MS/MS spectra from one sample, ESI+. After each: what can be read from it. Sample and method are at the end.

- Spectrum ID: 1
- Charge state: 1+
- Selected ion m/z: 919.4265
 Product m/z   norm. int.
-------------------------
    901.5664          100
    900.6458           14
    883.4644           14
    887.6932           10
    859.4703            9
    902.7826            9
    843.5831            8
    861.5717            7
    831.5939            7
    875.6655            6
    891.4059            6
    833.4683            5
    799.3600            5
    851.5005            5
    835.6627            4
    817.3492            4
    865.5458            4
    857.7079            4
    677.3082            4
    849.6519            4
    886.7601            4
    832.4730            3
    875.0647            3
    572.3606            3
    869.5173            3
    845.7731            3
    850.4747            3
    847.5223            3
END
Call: Ion formula probably C45H68NaO18+. Much of the strong signal is not assigned to this ion. RT 4.3 min.

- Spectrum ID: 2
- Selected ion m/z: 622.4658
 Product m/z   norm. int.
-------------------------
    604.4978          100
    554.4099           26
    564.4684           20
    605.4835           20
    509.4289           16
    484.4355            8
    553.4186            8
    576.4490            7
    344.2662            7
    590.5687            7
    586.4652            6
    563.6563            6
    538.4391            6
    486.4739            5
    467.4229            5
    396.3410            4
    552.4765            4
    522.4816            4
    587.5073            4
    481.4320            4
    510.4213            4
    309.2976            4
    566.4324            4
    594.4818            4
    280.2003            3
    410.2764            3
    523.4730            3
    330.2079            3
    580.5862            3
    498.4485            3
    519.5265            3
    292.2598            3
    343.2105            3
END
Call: Ion formula probably C36H64NO7+. This scan alone may not settle the call. RT 8.4 min.

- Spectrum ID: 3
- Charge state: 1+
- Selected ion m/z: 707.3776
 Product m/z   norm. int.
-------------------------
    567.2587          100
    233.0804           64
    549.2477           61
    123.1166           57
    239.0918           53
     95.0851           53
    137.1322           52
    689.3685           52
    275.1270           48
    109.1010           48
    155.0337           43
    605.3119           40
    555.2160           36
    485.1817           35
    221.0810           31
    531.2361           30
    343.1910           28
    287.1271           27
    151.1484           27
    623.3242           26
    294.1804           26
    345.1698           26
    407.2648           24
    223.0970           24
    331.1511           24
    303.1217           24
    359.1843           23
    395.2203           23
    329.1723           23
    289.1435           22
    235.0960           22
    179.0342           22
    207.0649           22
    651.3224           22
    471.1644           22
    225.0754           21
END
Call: Candidate ion formulas, none certain: C42H51N4O6+ (92% of fragment height). Neutral losses: H2O to 689.3685. Low-mass fragments fit 155.0337 C7H7O4+, 137.1322 C10H17+, 123.1166 C9H15+, 109.1010 C8H13+, 95.0851 C7H11+. RT 4.8 min.

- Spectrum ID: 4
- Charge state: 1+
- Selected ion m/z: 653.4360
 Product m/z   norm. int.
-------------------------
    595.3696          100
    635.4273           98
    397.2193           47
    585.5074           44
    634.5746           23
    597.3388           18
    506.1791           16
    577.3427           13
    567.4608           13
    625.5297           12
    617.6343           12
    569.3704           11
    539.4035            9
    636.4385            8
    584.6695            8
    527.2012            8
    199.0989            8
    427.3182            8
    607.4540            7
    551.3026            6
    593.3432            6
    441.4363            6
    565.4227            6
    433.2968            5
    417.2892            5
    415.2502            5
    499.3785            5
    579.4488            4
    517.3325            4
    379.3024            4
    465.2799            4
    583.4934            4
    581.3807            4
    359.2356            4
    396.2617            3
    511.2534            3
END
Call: Candidate ion formulas, none certain: C35H61N2O9+ (45% of fragment height). Neutral losses: H2O to 635.4273. RT 7.9 min.

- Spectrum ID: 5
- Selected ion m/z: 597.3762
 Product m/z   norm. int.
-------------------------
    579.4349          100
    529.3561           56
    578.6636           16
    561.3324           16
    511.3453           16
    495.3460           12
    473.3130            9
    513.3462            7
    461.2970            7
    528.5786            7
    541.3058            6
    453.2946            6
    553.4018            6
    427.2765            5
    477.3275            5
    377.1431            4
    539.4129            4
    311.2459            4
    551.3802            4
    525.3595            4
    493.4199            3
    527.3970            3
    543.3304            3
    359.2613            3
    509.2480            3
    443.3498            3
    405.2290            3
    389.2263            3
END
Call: Ion formula C36H53O7+; adduct and structure open. This scan alone may not settle the call. Much of the strong signal is not assigned to this ion. RT 7.5 min.

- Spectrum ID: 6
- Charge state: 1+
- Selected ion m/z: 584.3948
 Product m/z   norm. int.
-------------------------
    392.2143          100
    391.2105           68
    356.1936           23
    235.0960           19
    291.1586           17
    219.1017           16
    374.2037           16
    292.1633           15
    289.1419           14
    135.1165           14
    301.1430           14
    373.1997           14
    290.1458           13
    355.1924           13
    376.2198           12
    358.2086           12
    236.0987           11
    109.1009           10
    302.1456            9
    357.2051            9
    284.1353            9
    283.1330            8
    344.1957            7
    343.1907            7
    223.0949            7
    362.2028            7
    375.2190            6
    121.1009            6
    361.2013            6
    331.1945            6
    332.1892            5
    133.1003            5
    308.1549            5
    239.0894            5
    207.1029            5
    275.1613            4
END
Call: Low-mass fragments fit 135.1165 C10H15+, 133.1003 C10H13+, 121.1009 C9H13+, 109.1009 C8H13+. RT 10.0 min.

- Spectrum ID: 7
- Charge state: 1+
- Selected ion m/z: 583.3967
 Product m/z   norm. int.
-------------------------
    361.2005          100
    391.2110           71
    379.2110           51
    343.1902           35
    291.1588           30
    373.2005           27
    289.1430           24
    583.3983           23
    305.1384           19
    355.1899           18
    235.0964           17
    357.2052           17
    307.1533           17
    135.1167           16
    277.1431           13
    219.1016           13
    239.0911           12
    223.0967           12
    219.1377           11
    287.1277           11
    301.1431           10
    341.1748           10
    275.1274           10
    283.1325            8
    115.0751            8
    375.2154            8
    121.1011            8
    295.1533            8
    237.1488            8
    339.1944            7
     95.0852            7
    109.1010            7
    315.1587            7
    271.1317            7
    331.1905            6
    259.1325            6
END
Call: Ion C36H55O6+, likely [M+H]+ of C36H54O6; structure open. Confidence 0.88. RT 9.1 min.
Fragment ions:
- 95.0852: C7H11+
- 109.1010: C8H13+
- 115.0751: C6H11O2+
- 121.1011: C9H13+
- 135.1167: C10H15+
- 219.1016: C13H15O3+
- 219.1377: C14H19O2+
- 223.0967: C12H15O4+
- 235.0964: C13H15O4+
- 237.1488: C14H21O3+
- 239.0911: C12H15O5+
- 259.1325: C16H19O3+
- 271.1317: C17H19O3+
- 275.1274: C16H19O4+
- 277.1431: C16H21O4+
- 283.1325: C18H19O3+
- 287.1277: C17H19O4+
- 289.1430: C17H21O4+
- 291.1588: C17H23O4+
- 295.1533: C16H23O5+
- 301.1431: C18H21O4+
- 305.1384: C17H21O5+
- 307.1533: C17H23O5+
- 315.1587: C19H23O4+
- 331.1905: C20H27O4+
- 339.1944: C22H27O3+
- 341.1748: C21H25O4+
- 343.1902: C21H27O4+
- 355.1899: C22H27O4+
- 357.2052: C22H29O4+
- 361.2005: C21H29O5+
- 373.2005: C22H29O5+
- 375.2154: C22H31O5+
- 379.2110: C21H31O6+
- 391.2110: C22H31O6+ (loss of C14H24)
- 583.3983: precursor

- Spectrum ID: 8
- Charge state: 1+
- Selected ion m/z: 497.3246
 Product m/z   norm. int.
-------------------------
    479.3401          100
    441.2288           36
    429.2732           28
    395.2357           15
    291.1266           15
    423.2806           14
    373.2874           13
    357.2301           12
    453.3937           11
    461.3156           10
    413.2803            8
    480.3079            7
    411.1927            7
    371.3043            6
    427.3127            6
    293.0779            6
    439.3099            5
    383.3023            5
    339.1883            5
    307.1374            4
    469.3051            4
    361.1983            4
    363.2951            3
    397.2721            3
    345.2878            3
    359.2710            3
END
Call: Ion formula C31H45O5+; adduct and structure open. This scan alone may not settle the call. Much of the strong signal is not assigned to this ion. RT 10.3 min.

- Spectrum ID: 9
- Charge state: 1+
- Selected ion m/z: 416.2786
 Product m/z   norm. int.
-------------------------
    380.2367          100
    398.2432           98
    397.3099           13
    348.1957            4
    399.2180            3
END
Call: Ion formula C25H38NO4+; adduct and structure open. This scan alone may not settle the call. RT 5.2 min.

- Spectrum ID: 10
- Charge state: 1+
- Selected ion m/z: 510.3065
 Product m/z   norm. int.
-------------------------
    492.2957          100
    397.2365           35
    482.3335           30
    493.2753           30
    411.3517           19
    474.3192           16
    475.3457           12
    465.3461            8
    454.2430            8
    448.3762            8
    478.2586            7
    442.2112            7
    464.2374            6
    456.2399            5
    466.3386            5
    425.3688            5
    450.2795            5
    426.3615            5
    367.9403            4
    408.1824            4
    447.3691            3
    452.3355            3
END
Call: Ion formula probably C28H40N5O4+. Confidence 0.66. RT 5.1 min.
Fragment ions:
- 454.2430: C24H32N5O4+ (loss of C4H8)
- 492.2957: C28H38N5O3+ (loss of H2O)

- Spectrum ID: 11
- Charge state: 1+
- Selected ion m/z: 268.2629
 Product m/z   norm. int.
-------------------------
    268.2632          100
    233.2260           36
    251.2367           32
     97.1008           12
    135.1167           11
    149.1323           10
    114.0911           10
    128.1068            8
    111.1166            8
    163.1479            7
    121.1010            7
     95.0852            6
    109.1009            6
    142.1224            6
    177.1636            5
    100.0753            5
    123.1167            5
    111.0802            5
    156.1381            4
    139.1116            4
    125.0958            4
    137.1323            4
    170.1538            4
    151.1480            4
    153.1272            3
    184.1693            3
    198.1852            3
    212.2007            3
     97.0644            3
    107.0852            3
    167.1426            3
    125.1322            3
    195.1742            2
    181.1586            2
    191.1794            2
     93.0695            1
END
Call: Tentatively the lipid FA 17:1 amide (C17H33NO, [M+H]+). Confidence 0.61. RT 6.0 min.
Fragment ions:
- 95.0852: C7H11+ (loss of C10H23NO)
- 97.0644: C6H9O+ (loss of C11H25N)
- 97.1008: C7H13+ (loss of C10H21NO)
- 100.0753: C5H10NO+ (loss of C12H24)
- 107.0852: C8H11+ (loss of C9H23NO)
- 109.1009: C8H13+ (loss of C9H21NO)
- 111.0802: C7H11O+ (loss of C10H23N)
- 111.1166: C8H15+ (loss of C9H19NO)
- 114.0911: C6H12NO+ (loss of C11H22)
- 121.1010: C9H13+ (loss of C8H21NO)
- 123.1167: C9H15+ (loss of C8H19NO)
- 125.0958: C8H13O+ (loss of C9H21N)
- 125.1322: C9H17+ (loss of C8H17NO)
- 128.1068: C7H14NO+ (loss of C10H20)
- 135.1167: C10H15+ (loss of C7H19NO)
- 137.1323: C10H17+ (loss of C7H17NO)
- 139.1116: C9H15O+ (loss of C8H19N)
- 142.1224: C8H16NO+ (loss of C9H18)
- 151.1480: C11H19+ (loss of C6H15NO)
- 153.1272: C10H17O+ (loss of C7H17N)
- 156.1381: C9H18NO+ (loss of C8H16)
- 167.1426: C11H19O+ (loss of C6H15N)
- 170.1538: C10H20NO+ (loss of C7H14)
- 181.1586: C12H21O+ (loss of C5H13N)
- 184.1693: C11H22NO+ (loss of C6H12)
- 191.1794: C14H23+ (loss of C3H11NO)
- 195.1742: C13H23O+ (loss of C4H11N)
- 198.1852: C12H24NO+ (loss of C5H10)
- 212.2007: C13H26NO+ (loss of C4H8)
- 233.2260: C17H29+ (loss of H2O + NH3)
- 251.2367: C17H31O+ (loss of NH3)
- 268.2632: precursor

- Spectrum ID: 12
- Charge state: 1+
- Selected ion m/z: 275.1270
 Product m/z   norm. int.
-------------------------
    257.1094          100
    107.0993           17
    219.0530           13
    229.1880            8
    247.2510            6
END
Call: Ion formula C16H19O4+; adduct and structure open. This scan alone may not settle the call. Much of the strong signal is not assigned to this ion. RT 8.4 min.

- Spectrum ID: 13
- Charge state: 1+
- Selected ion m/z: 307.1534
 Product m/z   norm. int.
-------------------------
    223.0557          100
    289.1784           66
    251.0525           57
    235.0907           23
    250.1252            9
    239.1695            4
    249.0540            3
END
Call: Ion formula C17H23O5+; adduct and structure open. This scan alone may not settle the call. Much of the strong signal is not assigned to this ion. RT 6.8 min.

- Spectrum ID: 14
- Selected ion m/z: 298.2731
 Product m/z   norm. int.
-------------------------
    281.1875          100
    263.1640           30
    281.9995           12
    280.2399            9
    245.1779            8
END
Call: Ion formula C18H36NO2+; adduct and structure open. Much of the strong signal is not assigned to this ion. RT 6.6 min.

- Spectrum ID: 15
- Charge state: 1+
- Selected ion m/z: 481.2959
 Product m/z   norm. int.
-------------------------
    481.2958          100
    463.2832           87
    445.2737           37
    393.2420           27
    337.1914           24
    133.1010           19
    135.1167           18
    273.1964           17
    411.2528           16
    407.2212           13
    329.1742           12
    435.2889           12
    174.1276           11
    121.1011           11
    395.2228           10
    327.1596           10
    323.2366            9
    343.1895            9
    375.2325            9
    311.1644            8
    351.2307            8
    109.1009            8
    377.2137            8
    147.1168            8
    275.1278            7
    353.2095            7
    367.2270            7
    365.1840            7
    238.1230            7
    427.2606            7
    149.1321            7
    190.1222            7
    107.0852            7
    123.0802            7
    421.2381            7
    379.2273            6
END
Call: Neutral losses: 2 H2O to 445.2737. Low-mass fragments fit 174.1276 C12H16N+, 149.1321 C11H17+, 147.1168 C11H15+, 135.1167 C10H15+, 133.1010 C10H13+, 123.0802 C8H11O+, 121.1011 C9H13+, 109.1009 C8H13+, 107.0852 C8H11+. RT 3.8 min.

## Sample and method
Source given for the study: soil microbial community
MS platform: LTQ Orbitrap Velos Pro
Method: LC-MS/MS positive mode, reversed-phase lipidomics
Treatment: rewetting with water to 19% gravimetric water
Time: 180 min after wet-up
Material: arid grassland soil
Study: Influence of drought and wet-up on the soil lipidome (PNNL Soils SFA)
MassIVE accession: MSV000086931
